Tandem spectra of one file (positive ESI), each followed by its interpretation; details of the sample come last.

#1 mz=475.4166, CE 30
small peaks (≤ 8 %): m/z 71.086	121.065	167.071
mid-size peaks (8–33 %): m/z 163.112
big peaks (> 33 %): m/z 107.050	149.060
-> [M+H]+ of C31H54O3; probably octadecyl 3-(3-tert-butyl-4-hydroxyphenyl)propanoate, CCCCCCCCCCCCCCCCCCOC(=O)CCc1ccc(O)c(C(C)(C)C)c1 or a near isomer. Likely class: Fatty Acyls. Estimated probability 0.71. Observed at 415 s.
Fragment ions: 167.071: C9H11O3+; 163.112: C11H15O+; 149.060: C9H9O2+; 121.065: C8H9O+; 107.050: C7H7O+; 71.086: C5H11+
Structure candidates for C31H54O3 [M+H]+, most likely first: octadecyl 3-(3-tert-butyl-4-hydroxyphenyl)propanoate, CCCCCCCCCCCCCCCCCCOC(=O)CCc1ccc(O)c(C(C)(C)C)c1 0.71; tetradecyl 3-(3,5-ditert-butyl-4-hydroxyphenyl)propanoate, CCCCCCCCCCCCCCOC(=O)CCc1cc(C(C)(C)C)c(O)c(C(C)(C)C)c1 0.04; not listed 0.25

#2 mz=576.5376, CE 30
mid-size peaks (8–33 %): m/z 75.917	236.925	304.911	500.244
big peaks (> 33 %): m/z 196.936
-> Reads as inorganic or metal-containing ion. Estimated probability 0.80. Observed at 416 s.

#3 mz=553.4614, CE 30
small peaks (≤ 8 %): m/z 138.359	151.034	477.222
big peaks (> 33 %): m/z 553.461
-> Ion formula C35H62NaO3+; adduct and structure open. This ion alone may not settle the call. Observed at 417 s.

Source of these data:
Species: Homo sapiens
Mass spectrometer: Thermo Q Exactive Plus Orbitrap
Time: time point 13
Method: CSH, positive mode
Material: jejunum lumen supernatant
This injection: factor: Time point 13
Title: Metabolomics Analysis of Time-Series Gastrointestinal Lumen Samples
